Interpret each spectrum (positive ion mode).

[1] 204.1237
mz:84.0832 rel_int:80; mz:85.0293 rel_int:999 ann:C4H5O2+ loss of C5H13NO2; mz:86.0327 rel_int:43; mz:102.0916 rel_int:298 ann:C5H12NO+ loss of C4H6O3; mz:103.0954 rel_int:28; mz:129.0795 rel_int:53; mz:144.1028 rel_int:152 ann:C7H14NO2+ loss of C2H4O2; mz:202.1820 rel_int:91; mz:204.1210 rel_int:48
Best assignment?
Tentatively Acetylcarnitine, CC(=O)OC(CC(=O)O)C[N+](C)(C)C or a related isomer (C9H18NO4, [M]+). Estimated probability 0.64. RT = 19 s.
Possible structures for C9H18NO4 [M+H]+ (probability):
  Acetylcarnitine, CC(=O)OC(CC(=O)O)C[N+](C)(C)C: 30%
  not listed: 70%

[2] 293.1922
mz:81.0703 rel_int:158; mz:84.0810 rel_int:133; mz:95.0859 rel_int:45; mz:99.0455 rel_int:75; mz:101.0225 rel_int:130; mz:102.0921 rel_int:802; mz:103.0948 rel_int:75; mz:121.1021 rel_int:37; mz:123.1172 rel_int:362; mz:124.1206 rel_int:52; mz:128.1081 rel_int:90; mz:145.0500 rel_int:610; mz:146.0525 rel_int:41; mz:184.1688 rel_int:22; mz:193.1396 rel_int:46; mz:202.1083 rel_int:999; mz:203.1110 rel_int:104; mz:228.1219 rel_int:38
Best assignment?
Low-mass fragments fit 128.1081 C7H14NO+, 123.1172 C9H15+, 84.0810 C5H10N+, 81.0703 C6H9+. RT = 159 s

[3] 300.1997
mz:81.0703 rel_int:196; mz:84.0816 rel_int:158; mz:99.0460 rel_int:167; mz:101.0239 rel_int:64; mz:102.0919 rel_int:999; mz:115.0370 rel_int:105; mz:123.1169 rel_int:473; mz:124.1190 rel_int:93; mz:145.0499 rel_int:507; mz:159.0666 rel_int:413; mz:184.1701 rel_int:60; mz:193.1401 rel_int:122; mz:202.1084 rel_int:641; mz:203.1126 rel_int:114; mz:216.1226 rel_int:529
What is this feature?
Probably not a sample metabolite as such: magnesium adduct ion, MgC12H31NO4Na+. Estimated probability 0.56. RT = 175 s

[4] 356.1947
mz:164.1068 rel_int:45 ann:C10H14NO+ loss of C8H13N2NaO2; mz:165.1112 rel_int:14; mz:244.1181 rel_int:52 ann:C12H17N2NaO2+•; mz:271.1428 rel_int:322 ann:C14H20N2NaO2+ loss of C4H7NO; mz:272.1458 rel_int:49; mz:356.1950 rel_int:999 ann:C18H27N3NaO3+ precursor
Best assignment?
C18H27N3NaO3+; most likely C18H27N3O3 as [M+Na]+. No structure assigned. Another ion of the same compound would help confirm this. Estimated probability 0.78. RT = 176 s

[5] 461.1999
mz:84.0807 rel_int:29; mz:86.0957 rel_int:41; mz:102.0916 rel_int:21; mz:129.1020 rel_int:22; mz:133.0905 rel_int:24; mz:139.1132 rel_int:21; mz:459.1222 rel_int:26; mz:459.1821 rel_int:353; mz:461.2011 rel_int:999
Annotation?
Low-mass fragments fit 139.1132 C9H15O+, 84.0807 C5H10N+. RT = 187 s

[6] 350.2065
mz:79.0568 rel_int:51; mz:81.0709 rel_int:108 ann:C6H9+; mz:84.0817 rel_int:128 ann:C5H10N+; mz:99.0450 rel_int:131 ann:C5H7O2+; mz:102.0893 rel_int:72; mz:115.0398 rel_int:108 ann:C5H7O3+; mz:123.1176 rel_int:357 ann:C9H15+; mz:126.0555 rel_int:59 ann:C6H8NO2+; mz:138.0934 rel_int:47; mz:143.0964 rel_int:285; mz:145.0510 rel_int:509 ann:C6H9O4+; mz:156.1019 rel_int:57 ann:C8H14NO2+ loss of C10H14N2O2; mz:159.0663 rel_int:283 ann:C7H11O4+ loss of C11H17N3; mz:164.1059 rel_int:51; mz:202.1086 rel_int:999 ann:C9H16NO4+ loss of C9H12N2; mz:203.1149 rel_int:92; mz:216.1249 rel_int:481 ann:C10H18NO4+ loss of C8H10N2; mz:243.1429 rel_int:54; mz:245.1436 rel_int:59; mz:247.9311 rel_int:62; mz:250.1509 rel_int:74; mz:324.2163 rel_int:52; mz:331.9544 rel_int:54
Which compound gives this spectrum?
Best ion formula, uncertain: C18H28N3O4+. A better scan would help confirm this. Estimated probability 0.58. RT = 188 s.
Possible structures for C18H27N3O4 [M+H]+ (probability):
  Leu-Ala-Phe, CC(C)CC(N)C(=O)NC(C)C(=O)NC(Cc1ccccc1)C(=O)O: 5%
  Phe-Ala-Ile, CCC(C)C(NC(=O)C(C)NC(=O)C(N)Cc1ccccc1)C(=O)O: 5%
  Phe-Ile-Ala, CCC(C)C(NC(=O)C(N)Cc1ccccc1)C(=O)NC(C)C(=O)O: 3%
  Ala-Phe-Leu, CC(C)CC(NC(=O)C(Cc1ccccc1)NC(=O)C(C)N)C(=O)O: 3%
  Phe-Leu-Ala, CC(C)CC(NC(=O)C(N)Cc1ccccc1)C(=O)NC(C)C(=O)O: 3%
  not listed: 81%

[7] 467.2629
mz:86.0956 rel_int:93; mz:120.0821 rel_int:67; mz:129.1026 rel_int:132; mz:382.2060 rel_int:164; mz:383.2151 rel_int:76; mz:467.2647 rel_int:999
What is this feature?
Best ion formula, uncertain: C24H36N4NaO4+. A better scan would help confirm this. RT = 189 s

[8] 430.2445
mz:84.0824 rel_int:20; mz:95.0878 rel_int:20; mz:99.0440 rel_int:44 ann:C5H7O2+; mz:102.0923 rel_int:49 ann:C5H12NO+; mz:115.0392 rel_int:118 ann:C5H7O3+; mz:123.1176 rel_int:159 ann:C9H15+; mz:159.0661 rel_int:286 ann:C7H11O4+; mz:160.0695 rel_int:30; mz:176.0883 rel_int:32; mz:216.1236 rel_int:999 ann:C10H18NO4+; mz:217.1262 rel_int:92; mz:242.1376 rel_int:66; mz:430.2445 rel_int:104 ann:C21H36NO8+ precursor
Best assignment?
[M+H]+ of C21H35NO8, probably COC(=O)CCC(=O)OCCN1C(C)(C)CC(OC(=O)CCC(=O)OC)CC1(C)C. Likely class: Carboxylic acids and derivatives. Estimated probability 0.78. RT = 203 s.
Possible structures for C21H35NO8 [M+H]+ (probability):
  COC(=O)CCC(=O)OCCN1C(C)(C)CC(OC(=O)CCC(=O)OC)CC1(C)C: 78%
  not listed: 22%

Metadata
Organism: Mus musculus
MS platform: impact
Preparation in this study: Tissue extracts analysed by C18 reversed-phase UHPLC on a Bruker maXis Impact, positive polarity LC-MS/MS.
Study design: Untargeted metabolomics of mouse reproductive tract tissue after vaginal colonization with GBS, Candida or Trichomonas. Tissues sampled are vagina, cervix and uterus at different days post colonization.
Material: uterus
Method: C18 RP-UHPLC positive maXis Impact
Keywords: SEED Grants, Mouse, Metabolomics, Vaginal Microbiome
